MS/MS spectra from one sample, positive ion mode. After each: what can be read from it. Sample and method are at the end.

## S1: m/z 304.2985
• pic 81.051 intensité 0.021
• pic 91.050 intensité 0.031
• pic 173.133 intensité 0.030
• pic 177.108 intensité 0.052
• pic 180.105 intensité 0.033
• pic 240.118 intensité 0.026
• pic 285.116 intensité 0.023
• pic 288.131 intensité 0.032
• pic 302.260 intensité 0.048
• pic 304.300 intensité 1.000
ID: Tentative composition C21H38N+. This scan alone may not settle the call. Eluted at 528 s.

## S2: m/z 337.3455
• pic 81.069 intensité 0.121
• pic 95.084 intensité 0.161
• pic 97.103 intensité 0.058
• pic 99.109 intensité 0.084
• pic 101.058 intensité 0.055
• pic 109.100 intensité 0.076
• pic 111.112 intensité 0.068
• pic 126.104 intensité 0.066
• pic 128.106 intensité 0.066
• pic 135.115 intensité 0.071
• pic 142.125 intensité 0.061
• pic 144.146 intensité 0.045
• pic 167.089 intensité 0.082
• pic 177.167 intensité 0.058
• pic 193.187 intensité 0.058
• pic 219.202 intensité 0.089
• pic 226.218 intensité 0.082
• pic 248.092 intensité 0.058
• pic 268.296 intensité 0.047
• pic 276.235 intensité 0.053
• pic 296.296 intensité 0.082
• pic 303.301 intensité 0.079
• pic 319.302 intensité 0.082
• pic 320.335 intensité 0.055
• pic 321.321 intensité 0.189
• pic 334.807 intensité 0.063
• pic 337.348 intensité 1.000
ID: By mass alone: 109.100 C8H13+, 81.069 C6H9+. Formula: undetermined. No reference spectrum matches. Eluted at 523 s.

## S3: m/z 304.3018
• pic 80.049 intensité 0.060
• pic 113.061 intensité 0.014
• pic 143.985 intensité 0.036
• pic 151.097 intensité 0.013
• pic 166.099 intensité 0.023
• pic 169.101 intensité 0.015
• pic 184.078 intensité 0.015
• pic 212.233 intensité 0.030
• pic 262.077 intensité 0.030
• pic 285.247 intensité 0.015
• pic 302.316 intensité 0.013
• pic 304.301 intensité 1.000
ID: By mass alone: 80.049 C5H6N+. Formula: undetermined. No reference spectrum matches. Eluted at 524 s.

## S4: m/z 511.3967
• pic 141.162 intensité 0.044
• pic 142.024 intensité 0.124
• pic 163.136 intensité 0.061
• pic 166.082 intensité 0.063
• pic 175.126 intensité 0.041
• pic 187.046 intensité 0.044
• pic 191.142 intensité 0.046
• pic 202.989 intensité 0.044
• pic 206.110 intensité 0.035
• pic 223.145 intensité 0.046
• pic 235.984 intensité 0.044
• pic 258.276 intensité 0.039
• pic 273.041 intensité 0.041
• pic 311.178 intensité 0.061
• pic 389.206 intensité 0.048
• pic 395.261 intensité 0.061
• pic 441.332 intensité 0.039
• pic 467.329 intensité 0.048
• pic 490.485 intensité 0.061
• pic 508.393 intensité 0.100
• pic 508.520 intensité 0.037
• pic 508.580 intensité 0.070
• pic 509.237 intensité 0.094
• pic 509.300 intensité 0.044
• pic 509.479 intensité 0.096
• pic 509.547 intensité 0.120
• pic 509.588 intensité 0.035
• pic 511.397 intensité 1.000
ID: Tentative composition C28H56NaO6+. This scan alone may not settle the call. Eluted at 524 s.

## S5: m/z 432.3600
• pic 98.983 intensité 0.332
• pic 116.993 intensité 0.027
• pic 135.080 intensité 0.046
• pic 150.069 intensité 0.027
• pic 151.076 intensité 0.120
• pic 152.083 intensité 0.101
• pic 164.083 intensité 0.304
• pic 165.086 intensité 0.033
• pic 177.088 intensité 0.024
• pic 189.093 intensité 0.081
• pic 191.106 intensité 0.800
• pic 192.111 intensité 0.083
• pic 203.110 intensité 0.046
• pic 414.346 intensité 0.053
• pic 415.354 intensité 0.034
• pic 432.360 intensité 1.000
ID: By mass alone: 151.076 C9H11O2+, 135.080 C9H11O+. Formula: undetermined. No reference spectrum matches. Eluted at 509 s.

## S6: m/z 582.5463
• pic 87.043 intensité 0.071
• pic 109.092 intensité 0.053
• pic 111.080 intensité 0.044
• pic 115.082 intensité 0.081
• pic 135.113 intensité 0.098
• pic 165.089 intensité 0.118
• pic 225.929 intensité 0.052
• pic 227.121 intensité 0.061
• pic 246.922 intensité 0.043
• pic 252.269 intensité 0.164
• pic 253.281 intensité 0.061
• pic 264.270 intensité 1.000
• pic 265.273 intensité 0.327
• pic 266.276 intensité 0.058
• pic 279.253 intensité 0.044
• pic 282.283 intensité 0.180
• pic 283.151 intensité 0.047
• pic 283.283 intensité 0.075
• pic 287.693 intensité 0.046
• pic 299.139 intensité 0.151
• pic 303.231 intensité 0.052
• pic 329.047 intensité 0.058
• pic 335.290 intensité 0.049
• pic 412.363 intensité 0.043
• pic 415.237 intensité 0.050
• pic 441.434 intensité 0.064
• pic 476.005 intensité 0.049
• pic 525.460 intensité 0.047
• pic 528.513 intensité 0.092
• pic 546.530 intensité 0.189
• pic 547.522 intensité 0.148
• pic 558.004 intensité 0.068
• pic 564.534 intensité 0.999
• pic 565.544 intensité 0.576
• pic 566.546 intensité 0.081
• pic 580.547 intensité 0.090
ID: The ion is C36H72NO4+. This scan alone may not settle the call. Eluted at 532 s.

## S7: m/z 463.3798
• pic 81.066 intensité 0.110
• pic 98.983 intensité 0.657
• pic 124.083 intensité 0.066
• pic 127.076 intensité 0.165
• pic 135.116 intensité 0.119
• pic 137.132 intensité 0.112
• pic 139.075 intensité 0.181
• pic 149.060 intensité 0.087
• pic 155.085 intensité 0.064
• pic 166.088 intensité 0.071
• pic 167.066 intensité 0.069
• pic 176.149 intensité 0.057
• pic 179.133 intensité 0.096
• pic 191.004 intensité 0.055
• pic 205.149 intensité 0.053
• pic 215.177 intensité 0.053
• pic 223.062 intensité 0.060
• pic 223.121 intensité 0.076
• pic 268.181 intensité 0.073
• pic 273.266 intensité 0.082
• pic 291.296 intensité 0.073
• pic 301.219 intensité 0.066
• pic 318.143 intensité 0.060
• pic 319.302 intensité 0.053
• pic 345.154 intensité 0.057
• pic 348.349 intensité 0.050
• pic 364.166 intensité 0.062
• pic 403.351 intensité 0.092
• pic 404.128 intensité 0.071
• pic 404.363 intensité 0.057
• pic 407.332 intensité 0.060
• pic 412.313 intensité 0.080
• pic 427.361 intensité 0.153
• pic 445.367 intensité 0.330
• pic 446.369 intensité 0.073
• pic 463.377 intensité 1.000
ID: Tentative composition C29H51O4+. This scan alone may not settle the call. Eluted at 513 s.

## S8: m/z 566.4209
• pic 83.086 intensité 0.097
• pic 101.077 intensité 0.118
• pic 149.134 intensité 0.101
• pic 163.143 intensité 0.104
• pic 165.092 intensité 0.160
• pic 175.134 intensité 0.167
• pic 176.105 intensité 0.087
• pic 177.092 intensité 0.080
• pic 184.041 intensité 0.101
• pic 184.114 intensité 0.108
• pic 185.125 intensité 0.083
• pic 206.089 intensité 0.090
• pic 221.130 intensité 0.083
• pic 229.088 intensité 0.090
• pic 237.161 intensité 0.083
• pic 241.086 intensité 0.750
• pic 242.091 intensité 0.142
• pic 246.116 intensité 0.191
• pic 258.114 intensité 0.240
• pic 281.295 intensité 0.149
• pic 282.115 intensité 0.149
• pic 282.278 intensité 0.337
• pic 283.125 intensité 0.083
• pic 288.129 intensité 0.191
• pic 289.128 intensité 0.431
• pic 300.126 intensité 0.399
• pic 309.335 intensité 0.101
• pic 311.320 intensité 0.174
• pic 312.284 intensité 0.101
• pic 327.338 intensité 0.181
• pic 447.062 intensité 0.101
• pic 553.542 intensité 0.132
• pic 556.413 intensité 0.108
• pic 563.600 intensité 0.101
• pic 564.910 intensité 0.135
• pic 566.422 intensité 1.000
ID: By mass alone: 163.143 C7H19N2O2+, 83.086 C6H11+. Formula: undetermined. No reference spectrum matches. Eluted at 524 s.

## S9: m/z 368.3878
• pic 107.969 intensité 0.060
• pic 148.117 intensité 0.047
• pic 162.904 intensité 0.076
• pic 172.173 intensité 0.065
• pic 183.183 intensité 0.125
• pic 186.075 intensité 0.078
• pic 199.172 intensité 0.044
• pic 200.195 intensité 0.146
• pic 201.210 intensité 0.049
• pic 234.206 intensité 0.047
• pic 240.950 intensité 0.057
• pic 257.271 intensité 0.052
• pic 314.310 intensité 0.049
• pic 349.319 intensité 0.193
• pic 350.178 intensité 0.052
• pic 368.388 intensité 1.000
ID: Tentative composition C24H50NO+. This scan alone may not settle the call. Eluted at 534 s.

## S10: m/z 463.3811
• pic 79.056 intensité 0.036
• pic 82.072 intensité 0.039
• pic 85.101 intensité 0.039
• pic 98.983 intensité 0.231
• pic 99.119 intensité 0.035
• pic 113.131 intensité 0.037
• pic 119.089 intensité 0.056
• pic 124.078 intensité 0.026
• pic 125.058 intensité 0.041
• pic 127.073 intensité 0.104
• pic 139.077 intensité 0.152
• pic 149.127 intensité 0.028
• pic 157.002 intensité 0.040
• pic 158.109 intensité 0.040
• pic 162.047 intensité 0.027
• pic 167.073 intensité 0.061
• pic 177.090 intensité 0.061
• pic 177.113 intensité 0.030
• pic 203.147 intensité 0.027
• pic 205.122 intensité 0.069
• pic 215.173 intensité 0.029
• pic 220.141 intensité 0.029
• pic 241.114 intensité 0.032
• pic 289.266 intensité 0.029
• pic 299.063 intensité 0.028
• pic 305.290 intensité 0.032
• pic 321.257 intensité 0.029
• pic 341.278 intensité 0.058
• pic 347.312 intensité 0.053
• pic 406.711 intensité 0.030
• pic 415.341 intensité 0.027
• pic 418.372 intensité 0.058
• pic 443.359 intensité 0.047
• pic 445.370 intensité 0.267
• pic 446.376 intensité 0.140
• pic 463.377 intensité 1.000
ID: Mass differences fit H2O to 445.370. By mass alone: 85.101 C6H13+. Formula: undetermined. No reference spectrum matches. Eluted at 512 s.

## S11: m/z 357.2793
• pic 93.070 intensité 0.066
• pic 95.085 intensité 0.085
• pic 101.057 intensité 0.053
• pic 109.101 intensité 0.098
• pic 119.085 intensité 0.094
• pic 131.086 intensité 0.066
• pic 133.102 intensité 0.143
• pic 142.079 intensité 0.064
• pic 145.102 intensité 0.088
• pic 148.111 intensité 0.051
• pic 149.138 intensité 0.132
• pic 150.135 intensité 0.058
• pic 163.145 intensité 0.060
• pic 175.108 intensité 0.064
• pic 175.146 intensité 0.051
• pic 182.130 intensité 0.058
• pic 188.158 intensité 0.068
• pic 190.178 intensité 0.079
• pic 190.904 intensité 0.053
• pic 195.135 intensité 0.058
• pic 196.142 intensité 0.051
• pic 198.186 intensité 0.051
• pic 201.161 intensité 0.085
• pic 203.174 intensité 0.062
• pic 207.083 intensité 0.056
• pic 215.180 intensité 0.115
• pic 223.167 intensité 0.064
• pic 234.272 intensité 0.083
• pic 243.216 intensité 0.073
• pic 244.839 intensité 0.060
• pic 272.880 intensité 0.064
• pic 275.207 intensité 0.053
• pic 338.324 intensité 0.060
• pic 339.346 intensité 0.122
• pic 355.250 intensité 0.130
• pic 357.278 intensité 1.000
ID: Tentative composition C24H37O2+. Eluted at 513 s.

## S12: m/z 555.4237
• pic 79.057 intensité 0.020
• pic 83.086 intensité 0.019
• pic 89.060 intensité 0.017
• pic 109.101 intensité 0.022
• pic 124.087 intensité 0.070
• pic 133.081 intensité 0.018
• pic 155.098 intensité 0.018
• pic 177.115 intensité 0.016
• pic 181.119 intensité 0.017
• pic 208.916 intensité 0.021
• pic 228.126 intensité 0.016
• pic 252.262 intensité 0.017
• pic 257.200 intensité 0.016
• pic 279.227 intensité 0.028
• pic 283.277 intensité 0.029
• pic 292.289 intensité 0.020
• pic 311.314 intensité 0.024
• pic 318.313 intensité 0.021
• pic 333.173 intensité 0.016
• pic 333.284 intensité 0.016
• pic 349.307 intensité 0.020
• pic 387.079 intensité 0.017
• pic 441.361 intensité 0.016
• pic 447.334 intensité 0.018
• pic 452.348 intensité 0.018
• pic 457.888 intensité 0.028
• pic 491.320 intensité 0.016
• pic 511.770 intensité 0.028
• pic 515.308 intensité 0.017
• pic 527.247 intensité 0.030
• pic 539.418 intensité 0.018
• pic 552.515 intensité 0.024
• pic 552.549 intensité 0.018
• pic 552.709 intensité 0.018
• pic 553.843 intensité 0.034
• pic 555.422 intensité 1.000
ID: Tentative composition C30H60NaO7+. This scan alone may not settle the call. Eluted at 523 s.

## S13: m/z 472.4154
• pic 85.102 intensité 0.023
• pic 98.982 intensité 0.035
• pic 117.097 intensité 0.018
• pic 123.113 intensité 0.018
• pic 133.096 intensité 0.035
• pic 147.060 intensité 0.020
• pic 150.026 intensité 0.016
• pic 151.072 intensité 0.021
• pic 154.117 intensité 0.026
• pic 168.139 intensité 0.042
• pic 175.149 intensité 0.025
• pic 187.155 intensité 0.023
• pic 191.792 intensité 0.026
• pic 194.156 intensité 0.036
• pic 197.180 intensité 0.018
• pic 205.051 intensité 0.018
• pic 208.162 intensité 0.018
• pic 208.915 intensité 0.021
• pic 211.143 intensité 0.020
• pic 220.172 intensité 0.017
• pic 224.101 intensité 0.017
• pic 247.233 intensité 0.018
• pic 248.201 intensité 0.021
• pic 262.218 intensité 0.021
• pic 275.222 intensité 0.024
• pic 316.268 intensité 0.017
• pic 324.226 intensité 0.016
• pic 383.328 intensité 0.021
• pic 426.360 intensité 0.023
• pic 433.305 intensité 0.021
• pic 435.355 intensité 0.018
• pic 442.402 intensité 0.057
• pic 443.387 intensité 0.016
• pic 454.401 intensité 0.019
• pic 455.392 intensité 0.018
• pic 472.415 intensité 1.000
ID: Tentative composition C31H54NO2+. Eluted at 531 s.

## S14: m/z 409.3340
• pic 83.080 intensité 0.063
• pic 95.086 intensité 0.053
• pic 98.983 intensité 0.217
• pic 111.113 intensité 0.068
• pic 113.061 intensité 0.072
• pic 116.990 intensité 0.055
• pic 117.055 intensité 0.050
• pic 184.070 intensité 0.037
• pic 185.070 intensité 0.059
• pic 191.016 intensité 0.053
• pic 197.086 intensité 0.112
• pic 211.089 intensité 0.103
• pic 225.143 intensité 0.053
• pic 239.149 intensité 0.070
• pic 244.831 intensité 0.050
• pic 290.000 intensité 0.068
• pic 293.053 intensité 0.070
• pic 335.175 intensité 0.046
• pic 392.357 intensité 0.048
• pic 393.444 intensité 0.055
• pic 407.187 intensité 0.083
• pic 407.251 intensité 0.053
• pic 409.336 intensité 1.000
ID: By mass alone: 117.055 C5H9O3+, 95.086 C7H11+. Formula: undetermined. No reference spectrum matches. Eluted at 534 s.

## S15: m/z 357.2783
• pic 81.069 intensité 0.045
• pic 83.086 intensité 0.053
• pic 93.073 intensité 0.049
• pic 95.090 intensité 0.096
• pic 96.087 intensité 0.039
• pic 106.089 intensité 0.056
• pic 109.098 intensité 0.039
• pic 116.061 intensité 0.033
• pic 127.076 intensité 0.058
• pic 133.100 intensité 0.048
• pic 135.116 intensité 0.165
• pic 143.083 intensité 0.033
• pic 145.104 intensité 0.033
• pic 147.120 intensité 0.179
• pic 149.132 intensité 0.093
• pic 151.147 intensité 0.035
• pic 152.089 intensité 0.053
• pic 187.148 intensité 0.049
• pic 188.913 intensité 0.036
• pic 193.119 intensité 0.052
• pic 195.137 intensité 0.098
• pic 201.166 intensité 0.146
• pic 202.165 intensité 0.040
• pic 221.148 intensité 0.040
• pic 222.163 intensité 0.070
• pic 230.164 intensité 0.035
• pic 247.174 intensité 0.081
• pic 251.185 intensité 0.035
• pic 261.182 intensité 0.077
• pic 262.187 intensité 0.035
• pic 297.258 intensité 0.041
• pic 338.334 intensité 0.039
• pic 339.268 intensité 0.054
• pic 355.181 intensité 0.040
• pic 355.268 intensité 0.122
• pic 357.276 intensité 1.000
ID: Tentative composition C24H37O2+. Eluted at 514 s.

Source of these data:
Organism: Homo sapiens
Instrument: maXis impact HD
Method: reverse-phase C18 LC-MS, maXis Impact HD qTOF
Material: stool (fecal swab)
Extract: 90% ethanol-water
Dataset: American Gut Phase 1 - Metabolomics
MassIVE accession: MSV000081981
